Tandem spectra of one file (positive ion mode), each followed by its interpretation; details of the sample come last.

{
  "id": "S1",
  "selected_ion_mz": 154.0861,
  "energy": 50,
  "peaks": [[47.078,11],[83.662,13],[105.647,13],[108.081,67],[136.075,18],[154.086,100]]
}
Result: Ion formula C8H12NO2+; adduct and structure open. (p = 1.00). Elutes at 989 s.
Peaks:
m/z 108.081 C7H10N+ loss of CH2O2
m/z 136.075 C8H10NO+ loss of H2O
m/z 154.086 C8H12NO2+ precursor

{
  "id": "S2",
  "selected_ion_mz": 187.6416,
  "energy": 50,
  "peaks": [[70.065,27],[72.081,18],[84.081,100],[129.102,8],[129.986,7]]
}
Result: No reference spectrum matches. No confident formula. The spectrum may be mixed. Elutes at 990 s.

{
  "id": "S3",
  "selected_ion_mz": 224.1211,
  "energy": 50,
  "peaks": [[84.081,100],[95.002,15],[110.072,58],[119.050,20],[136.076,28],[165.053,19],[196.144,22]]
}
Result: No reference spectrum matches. No confident formula. Fragments with one fitting formula: 110.072 C5H8N3+, 84.081 C5H10N+. Elutes at 990 s.

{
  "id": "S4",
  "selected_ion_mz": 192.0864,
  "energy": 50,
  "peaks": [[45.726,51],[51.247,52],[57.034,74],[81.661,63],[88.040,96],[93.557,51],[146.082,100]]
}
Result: Ion formula C7H14NO5+; adduct and structure open. Likely class: Carboxylic acids and derivatives. (p = 0.99). Elutes at 990 s.
Peaks:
m/z 57.034 C3H5O+ loss of C4H9NO4
m/z 88.040 C3H6NO2+ loss of C4H8O3
m/z 146.082 C6H12NO3+ loss of CH2O2

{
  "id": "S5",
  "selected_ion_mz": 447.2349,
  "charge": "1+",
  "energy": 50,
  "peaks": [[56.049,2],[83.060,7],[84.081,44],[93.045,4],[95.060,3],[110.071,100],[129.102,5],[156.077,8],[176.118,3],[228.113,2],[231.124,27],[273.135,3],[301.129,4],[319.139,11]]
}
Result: Likely NCCCCC(N)C(=O)NC(Cc1cnc[nH]1)C(=O)NC(Cc1ccc(O)cc1)C(=O)O or a close isomer (C21H30N6O5, [M+H]+). (p = 0.73). Elutes at 990 s.
Possible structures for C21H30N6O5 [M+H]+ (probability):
0.73 NCCCCC(N)C(=O)NC(Cc1cnc[nH]1)C(=O)NC(Cc1ccc(O)cc1)C(=O)O
0.27 something else
Peaks:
m/z 83.060 C4H7N2+
m/z 84.081 C5H10N+
m/z 93.045 C5H5N2+
m/z 110.071 C5H8N3+
m/z 129.102 C6H13N2O+
m/z 156.077 C6H10N3O2+
m/z 231.124 C12H15N4O+
m/z 301.129 C15H17N4O3+ loss of C6H14N2O2
m/z 319.139 C15H19N4O4+ loss of C6H12N2O

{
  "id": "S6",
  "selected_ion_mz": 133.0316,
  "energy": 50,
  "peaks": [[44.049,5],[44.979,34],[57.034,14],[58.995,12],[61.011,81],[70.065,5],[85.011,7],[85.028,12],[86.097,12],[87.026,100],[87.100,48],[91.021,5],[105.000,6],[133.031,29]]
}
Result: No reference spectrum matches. No confident formula. Losses from the precursor: CH2O2 to 87.026. Fragments with one fitting formula: 85.028 C4H5O2+, 57.034 C3H5O+. The spectrum may be mixed. Elutes at 990 s.

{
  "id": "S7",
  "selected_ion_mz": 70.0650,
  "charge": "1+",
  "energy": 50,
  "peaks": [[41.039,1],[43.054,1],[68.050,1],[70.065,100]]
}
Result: Ion formula C4H8N+; adduct and structure open. (p = 0.99). Elutes at 991 s.
Peaks:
m/z 41.039 C3H5+ loss of CH3N
m/z 43.054 C3H7+ loss of HCN
m/z 70.065 C4H8N+ precursor

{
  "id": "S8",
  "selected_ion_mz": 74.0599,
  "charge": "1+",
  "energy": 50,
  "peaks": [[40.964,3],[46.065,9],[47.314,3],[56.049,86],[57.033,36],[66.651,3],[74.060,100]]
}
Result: C3H8NO+; most likely C3H7NO as [M+H]+. No structure assigned. (p = 0.89). Elutes at 991 s.
Possible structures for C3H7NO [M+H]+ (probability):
0.39 Aminoacetone, CC(=O)CN
0.09 Propanamide, CCC(N)=O
0.03 2-aminoprop-2-en-1-ol, C=C(N)CO
0.49 something else
Peaks:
m/z 46.065 C2H8N+ loss of CO
m/z 56.049 C3H6N+ loss of H2O
m/z 57.033 C3H5O+ loss of NH3
m/z 74.060 C3H8NO+ precursor

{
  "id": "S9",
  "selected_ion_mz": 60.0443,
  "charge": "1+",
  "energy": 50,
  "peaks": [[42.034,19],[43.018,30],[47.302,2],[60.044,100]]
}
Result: Likely Acetamide, CC(N)=O (C2H5NO, [M+H]+). Likely class: Carboximidic acids and derivatives. (p = 0.80). Elutes at 991 s.
Possible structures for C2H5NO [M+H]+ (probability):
0.80 Acetamide, CC(N)=O
0.20 something else
Peaks:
m/z 42.034 C2H4N+ loss of H2O
m/z 43.018 C2H3O+ loss of NH3
m/z 60.044 C2H6NO+ precursor

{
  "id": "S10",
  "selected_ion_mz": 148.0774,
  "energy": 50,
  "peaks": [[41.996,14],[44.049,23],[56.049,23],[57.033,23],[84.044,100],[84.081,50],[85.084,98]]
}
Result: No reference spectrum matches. No confident formula. Fragments with one fitting formula: 84.081 C5H10N+, 57.033 C3H5O+, 56.049 C3H6N+, 44.049 C2H6N+. The spectrum may be mixed. Elutes at 991 s.

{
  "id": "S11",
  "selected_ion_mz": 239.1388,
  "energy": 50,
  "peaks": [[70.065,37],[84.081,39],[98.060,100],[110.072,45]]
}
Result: C12H19N2O3+; most likely C12H18N2O3 as [M+H]+. No structure assigned. (p = 0.72). Elutes at 991 s.
Peaks:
m/z 70.065 C4H8N+ loss of C8H11NO3
m/z 84.081 C5H10N+ loss of C7H9NO3
m/z 98.060 C5H8NO+ loss of C7H11NO2

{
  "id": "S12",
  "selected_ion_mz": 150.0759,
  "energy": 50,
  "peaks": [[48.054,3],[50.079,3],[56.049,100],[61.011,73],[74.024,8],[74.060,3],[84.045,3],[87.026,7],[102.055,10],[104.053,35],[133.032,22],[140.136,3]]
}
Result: C5H12NO4+; most likely C5H11NO4 as [M+H]+. No structure assigned. Much of the strong signal is not assigned to this ion. The spectrum may be mixed. Elutes at 992 s.

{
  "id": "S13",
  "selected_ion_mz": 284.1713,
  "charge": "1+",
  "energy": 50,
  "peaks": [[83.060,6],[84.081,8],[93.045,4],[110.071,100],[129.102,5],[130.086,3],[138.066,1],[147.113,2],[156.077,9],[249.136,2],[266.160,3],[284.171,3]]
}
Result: [M+H]+ of C12H21N5O3; a weak lead is Histidinyl-Lysine, NCCCCC(NC(=O)C(N)Cc1c[nH]cn1)C(=O)O or something close to it. (p = 0.51). Elutes at 993 s.
Possible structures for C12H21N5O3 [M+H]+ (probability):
0.33 Histidinyl-Lysine, NCCCCC(NC(=O)C(N)Cc1c[nH]cn1)C(=O)O
0.14 lysylhistidine, NCCCCC(N)C(=O)NC(Cc1cnc[nH]1)C(=O)O
0.53 something else
Peaks:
m/z 83.060 C4H7N2+
m/z 84.081 C5H10N+
m/z 93.045 C5H5N2+ loss of C7H17N3O3
m/z 110.071 C5H8N3+ loss of C7H14N2O3
m/z 129.102 C6H13N2O+ loss of C6H9N3O2
m/z 156.077 C6H10N3O2+ loss of C6H12N2O
m/z 284.171 C12H22N5O3+ precursor

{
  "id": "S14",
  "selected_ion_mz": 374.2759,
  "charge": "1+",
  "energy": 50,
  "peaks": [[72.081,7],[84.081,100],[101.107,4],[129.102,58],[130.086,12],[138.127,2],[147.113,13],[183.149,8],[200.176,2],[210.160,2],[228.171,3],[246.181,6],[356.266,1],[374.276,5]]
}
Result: [M+H]+ of C17H35N5O4; a weak lead is lysylvalyllysine, CC(C)C(NC(=O)C(N)CCCCN)C(=O)NC(CCCCN)C(=O)O or something close to it. Likely class: Polypeptides. (p = 0.52). Elutes at 993 s.
Possible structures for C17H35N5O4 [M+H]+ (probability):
0.52 lysylvalyllysine, CC(C)C(NC(=O)C(N)CCCCN)C(=O)NC(CCCCN)C(=O)O
0.48 something else
Peaks:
m/z 72.081 C4H10N+
m/z 84.081 C5H10N+
m/z 101.107 C5H13N2+
m/z 129.102 C6H13N2O+
m/z 130.086 C6H12NO2+
m/z 147.113 C6H15N2O2+
m/z 183.149 C10H19N2O+ loss of C7H17N3O3
m/z 246.181 C11H24N3O3+ loss of C6H12N2O
m/z 374.276 C17H36N5O4+ precursor

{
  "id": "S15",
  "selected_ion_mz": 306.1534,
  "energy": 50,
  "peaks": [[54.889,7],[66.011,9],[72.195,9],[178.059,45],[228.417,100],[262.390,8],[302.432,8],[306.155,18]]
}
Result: Ion formula C12H21N5NaO3+; adduct and structure open. Another ion of the same compound would help confirm this. Much of the strong signal is not assigned to this ion. Elutes at 993 s.

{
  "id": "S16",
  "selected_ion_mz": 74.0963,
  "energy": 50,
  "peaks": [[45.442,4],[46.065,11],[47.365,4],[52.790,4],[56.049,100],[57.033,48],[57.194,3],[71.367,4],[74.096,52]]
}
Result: Best ion formula, uncertain: C4H12N+. The spectrum may be mixed. Elutes at 993 s.

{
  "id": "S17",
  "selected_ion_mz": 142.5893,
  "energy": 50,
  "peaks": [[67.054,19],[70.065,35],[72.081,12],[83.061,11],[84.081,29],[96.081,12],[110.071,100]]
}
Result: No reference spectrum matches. No confident formula. Elutes at 993 s.

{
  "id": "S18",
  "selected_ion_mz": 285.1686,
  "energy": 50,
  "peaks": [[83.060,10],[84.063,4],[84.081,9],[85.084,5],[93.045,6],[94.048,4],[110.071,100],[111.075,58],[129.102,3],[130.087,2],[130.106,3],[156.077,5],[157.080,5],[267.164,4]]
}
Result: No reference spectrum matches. No confident formula. Fragments with one fitting formula: 156.077 C6H10N3O2+, 110.071 C5H8N3+, 93.045 C5H5N2+, 84.081 C5H10N+, 83.060 C4H7N2+. The spectrum may be mixed. Elutes at 994 s.

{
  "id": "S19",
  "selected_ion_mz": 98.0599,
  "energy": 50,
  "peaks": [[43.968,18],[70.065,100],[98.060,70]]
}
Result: Ion formula C5H8NO+; adduct and structure open. A better scan would help confirm this. (p = 0.98). Elutes at 994 s.
Possible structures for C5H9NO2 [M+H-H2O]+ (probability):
0.11 4-iminopentanoic acid, CC(=N)CCC(=O)O
0.89 something else
Peaks:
m/z 70.065 C4H8N+ loss of CO
m/z 98.060 C5H8NO+ precursor

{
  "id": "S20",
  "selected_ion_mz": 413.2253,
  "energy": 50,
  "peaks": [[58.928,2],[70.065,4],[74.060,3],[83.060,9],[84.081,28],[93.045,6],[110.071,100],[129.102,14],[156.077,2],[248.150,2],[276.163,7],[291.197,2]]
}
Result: Best ion formula, uncertain: C16H29N8O5+. (p = 0.61) The spectrum may be mixed. Elutes at 994 s.
Peaks:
m/z 83.060 C4H7N2+
m/z 84.081 C5H10N+
m/z 93.045 C5H5N2+
m/z 110.071 C5H8N3+
m/z 129.102 C6H13N2O+

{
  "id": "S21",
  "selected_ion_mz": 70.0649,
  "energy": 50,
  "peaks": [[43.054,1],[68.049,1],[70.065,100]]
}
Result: Ion formula C4H8N+; adduct and structure open. (p = 0.99). Elutes at 996 s.
Peaks:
m/z 43.054 C3H7+ loss of HCN
m/z 70.065 C4H8N+ precursor

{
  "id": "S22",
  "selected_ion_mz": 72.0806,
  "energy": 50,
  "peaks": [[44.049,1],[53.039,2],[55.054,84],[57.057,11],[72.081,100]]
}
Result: Ion formula C4H10N+; adduct and structure open. Possibly formed in the source. (p = 1.00). Elutes at 996 s.
Peaks:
m/z 55.054 C4H7+ loss of NH3
m/z 72.081 C4H10N+ precursor

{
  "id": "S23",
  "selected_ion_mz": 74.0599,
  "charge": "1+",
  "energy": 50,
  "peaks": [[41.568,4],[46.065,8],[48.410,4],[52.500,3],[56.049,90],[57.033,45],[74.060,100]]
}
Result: C3H8NO+; most likely C3H7NO as [M+H]+. No structure assigned. (p = 0.89). Elutes at 996 s.
Possible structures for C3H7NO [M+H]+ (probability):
0.39 Aminoacetone, CC(=O)CN
0.09 Propanamide, CCC(N)=O
0.03 2-aminoprop-2-en-1-ol, C=C(N)CO
0.49 something else
Peaks:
m/z 46.065 C2H8N+ loss of CO
m/z 56.049 C3H6N+ loss of H2O
m/z 57.033 C3H5O+ loss of NH3
m/z 74.060 C3H8NO+ precursor

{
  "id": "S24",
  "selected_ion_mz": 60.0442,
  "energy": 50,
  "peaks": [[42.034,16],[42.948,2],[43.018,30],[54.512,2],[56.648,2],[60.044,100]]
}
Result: Ion formula C2H6NO+; adduct and structure open. (p = 0.99). Elutes at 996 s.
Peaks:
m/z 42.034 C2H4N+ loss of H2O
m/z 43.018 C2H3O+ loss of NH3
m/z 60.044 C2H6NO+ precursor

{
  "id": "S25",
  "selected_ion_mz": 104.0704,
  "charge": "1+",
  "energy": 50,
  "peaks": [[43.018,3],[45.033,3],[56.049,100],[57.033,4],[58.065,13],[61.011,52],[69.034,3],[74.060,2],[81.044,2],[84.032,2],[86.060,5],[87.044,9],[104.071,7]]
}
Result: C4H10NO2+; most likely C4H9NO2 as [M+H]+. No structure assigned. (p = 0.86). Elutes at 997 s.
Possible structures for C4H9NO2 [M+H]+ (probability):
0.11 (3-aminooxetan-3-yl)methanol, NC1(CO)COC1
0.89 something else
Peaks:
m/z 56.049 C3H6N+ loss of CH4O2
m/z 58.065 C3H8N+ loss of CH2O2
m/z 86.060 C4H8NO+ loss of H2O
m/z 87.044 C4H7O2+ loss of NH3
m/z 104.071 C4H10NO2+ precursor

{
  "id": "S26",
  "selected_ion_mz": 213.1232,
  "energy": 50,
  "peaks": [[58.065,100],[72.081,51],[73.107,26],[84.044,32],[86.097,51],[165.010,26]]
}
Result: Best ion formula, uncertain: C10H17N2O3+. (p = 0.61). Elutes at 997 s.
Peaks:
m/z 58.065 C3H8N+ loss of C7H9NO3
m/z 72.081 C4H10N+ loss of C6H7NO3
m/z 84.044 C4H6NO+ loss of C6H11NO2
m/z 86.097 C5H12N+ loss of C5H5NO3

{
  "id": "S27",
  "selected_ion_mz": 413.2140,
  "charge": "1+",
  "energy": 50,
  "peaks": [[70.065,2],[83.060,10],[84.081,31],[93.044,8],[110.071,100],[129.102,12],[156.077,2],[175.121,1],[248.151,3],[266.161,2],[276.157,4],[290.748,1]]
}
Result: [M+H]+ of C17H28N6O6; a weak lead is NCCCCC(NC(=O)C(N)Cc1cnc[nH]1)C(=O)NC(CCC(=O)O)C(=O)O or something close to it. Likely class: Polypeptides. (p = 0.60). Elutes at 998 s.
Possible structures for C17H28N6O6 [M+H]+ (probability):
0.60 NCCCCC(NC(=O)C(N)Cc1cnc[nH]1)C(=O)NC(CCC(=O)O)C(=O)O
0.40 something else
Peaks:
m/z 83.060 C4H7N2+
m/z 84.081 C5H10N+
m/z 93.044 C5H5N2+
m/z 110.071 C5H8N3+
m/z 129.102 C6H13N2O+

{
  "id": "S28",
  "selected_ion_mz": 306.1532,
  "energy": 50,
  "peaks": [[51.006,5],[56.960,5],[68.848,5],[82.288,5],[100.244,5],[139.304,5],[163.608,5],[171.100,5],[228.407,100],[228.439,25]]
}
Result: Best ion formula, uncertain: C12H21N5NaO3+. A better scan would help confirm this. Much of the strong signal is not assigned to this ion. Elutes at 998 s.

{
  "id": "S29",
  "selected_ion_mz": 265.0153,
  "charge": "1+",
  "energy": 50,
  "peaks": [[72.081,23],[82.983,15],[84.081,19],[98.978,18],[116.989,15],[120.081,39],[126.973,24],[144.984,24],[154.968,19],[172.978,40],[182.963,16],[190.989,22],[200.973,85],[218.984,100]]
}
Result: Reads as inorganic or metal-containing ion. (p = 0.80). Elutes at 1000 s.

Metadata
Sample origin: Escherichia coli
Acquired on: Thermo Orbitrap Exploris 240
Run details: strain: clinical isolate; material: culture supernatant; time: 0 h; dose: 4x MIC
Dataset: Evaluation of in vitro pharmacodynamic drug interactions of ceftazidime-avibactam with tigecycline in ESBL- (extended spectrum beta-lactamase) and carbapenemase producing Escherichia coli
